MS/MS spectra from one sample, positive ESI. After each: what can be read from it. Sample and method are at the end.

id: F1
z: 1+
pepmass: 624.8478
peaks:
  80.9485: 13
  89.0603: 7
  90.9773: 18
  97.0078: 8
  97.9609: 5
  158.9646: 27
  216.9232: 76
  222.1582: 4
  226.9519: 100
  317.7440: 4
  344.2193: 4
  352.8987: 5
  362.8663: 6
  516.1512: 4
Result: Likely inorganic or metal-containing ion. Confidence 0.80. RT 5.2 min. Energy setting: 27.5.

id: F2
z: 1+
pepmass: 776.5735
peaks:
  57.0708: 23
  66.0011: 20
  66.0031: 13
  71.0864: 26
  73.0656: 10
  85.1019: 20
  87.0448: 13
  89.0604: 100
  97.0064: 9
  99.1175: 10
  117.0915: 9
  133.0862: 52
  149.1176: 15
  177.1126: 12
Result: Likely formula C38H78O14 ([M+NH4]+, ion C38H82NO14+). Confidence 0.90. RT 2.6 min. Energy setting: 27.5.
Possible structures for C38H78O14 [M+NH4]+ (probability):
CCCCCCCCCCCCOCCOCCOCCOCCOCCOCCOCCOCCOCCOCCOCCOCCOCCO, p=47%
none of these, p=53%
Fragment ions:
57.0708 = C4H9+
71.0864 = C5H11+
73.0656 = C4H9O+
85.1019 = C6H13+
87.0448 = C4H7O2+
89.0604 = C4H9O2+
99.1175 = C7H15+
117.0915 = C6H13O2+
133.0862 = C6H13O3+
149.1176 = C7H17O3+
177.1126 = C8H17O4+

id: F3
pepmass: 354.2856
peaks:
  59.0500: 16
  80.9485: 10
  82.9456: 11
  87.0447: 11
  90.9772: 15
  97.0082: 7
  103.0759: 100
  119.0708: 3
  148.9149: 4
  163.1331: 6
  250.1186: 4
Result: Tentatively CCCCOCCOCCOCOCCOCCOCCCC (C17H36O6, [M+NH4]+). Confidence 0.60. RT 1.7 min. Energy setting: 27.5.
Possible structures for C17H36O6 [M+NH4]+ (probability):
CCCCOCCOCCOCOCCOCCOCCCC, p=60%
none of these, p=40%
Fragment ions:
59.0500 = C3H7O+
87.0447 = C4H7O2+
103.0759 = C5H11O2+
163.1331 = C8H19O3+

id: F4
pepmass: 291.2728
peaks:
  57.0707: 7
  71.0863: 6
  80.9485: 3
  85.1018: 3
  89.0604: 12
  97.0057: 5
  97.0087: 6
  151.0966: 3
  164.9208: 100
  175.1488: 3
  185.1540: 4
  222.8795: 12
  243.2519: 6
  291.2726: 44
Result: Composition C16H36NO3+; not identified further. The selected precursor is its M+1 isotope peak. The spectrum may be mixed. RT 1.3 min. Energy setting: 27.5.

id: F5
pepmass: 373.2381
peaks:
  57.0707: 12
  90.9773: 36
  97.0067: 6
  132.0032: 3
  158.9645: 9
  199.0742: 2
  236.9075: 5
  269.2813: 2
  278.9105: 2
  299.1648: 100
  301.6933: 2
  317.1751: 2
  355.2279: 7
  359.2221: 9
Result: Ion formula probably C23H33O4+. Confidence 0.69. RT 4.1 min. Energy setting: 27.5.
Fragment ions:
57.0707 = C4H9+
299.1648 = C19H23O3+ (C4H10O lost)
355.2279 = C23H31O3+ (H2O lost)
359.2221 = C22H31O4+ (CH2 lost)

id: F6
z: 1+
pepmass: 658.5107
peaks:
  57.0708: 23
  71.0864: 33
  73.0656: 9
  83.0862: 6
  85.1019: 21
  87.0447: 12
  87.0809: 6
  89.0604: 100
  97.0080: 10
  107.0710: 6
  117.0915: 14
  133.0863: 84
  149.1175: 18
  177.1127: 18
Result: [M+NH4]+ of C33H68O11; a weak lead is C13-Alcohol-10-ethoxylate, CCCCCCCCCCCCCOCCOCCOCCOCCOCCOCCOCCOCCOCCOCCO or something close to it. Confidence 0.52. RT 3.3 min. Energy setting: 27.5.
Possible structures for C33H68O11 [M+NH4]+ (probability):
C13-Alcohol-10-ethoxylate, CCCCCCCCCCCCCOCCOCCOCCOCCOCCOCCOCCOCCOCCOCCO, p=38%
CC(C)CCCCCCCCCCOCCOCCOCCOCCOCCOCCOCCOCCOCCOCCO, p=4%
none of these, p=58%
Fragment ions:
57.0708 = C4H9+
71.0864 = C5H11+
73.0656 = C4H9O+
83.0862 = C6H11+
85.1019 = C6H13+
87.0447 = C4H7O2+
87.0809 = C5H11O+
89.0604 = C4H9O2+
107.0710 = C4H11O3+
117.0915 = C6H13O2+
133.0863 = C6H13O3+
149.1175 = C7H17O3+
177.1127 = C8H17O4+

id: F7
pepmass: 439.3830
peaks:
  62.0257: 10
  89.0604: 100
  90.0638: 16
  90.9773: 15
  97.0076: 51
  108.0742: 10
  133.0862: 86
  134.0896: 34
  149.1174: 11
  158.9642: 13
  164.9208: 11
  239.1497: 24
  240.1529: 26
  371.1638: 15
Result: Likely formula C23H48O6 ([M+NH4]+, ion C23H52NO6+). Class: Organooxygen compounds. The selected precursor is its M+1 isotope peak. Confidence 0.80. RT 3.8 min. Energy setting: 27.5.

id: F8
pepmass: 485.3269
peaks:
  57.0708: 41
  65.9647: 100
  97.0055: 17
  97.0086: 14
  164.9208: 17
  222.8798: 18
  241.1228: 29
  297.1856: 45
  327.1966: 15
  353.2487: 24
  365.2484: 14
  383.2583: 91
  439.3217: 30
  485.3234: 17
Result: Likely formula C30H44O5 ([M+H]+, ion C30H45O5+). Confidence 0.89. RT 4.6 min. Energy setting: 27.5.
Fragment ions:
57.0708 = C4H9+
241.1228 = C16H17O2+
297.1856 = C20H25O2+
327.1966 = C21H27O3+
353.2487 = C24H33O2+
365.2484 = C25H33O2+
383.2583 = C25H35O3+
439.3217 = C29H43O3+ (CH2O2 lost)
485.3234 = C30H45O5+ precursor

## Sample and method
Sample origin: Homo sapiens
Acquired on: Thermo Q Exactive Orbitrap
Preparation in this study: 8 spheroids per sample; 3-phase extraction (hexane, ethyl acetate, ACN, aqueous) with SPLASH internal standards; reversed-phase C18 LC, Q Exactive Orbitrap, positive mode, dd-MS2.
Sample: method: ACN phase; reversed phase C18; positive mode; treatment: adipogenic differentiation cocktail; strain: TERT-hWA; material: Adipocyte spheroids; extract: ACN phase; time: day 12
Data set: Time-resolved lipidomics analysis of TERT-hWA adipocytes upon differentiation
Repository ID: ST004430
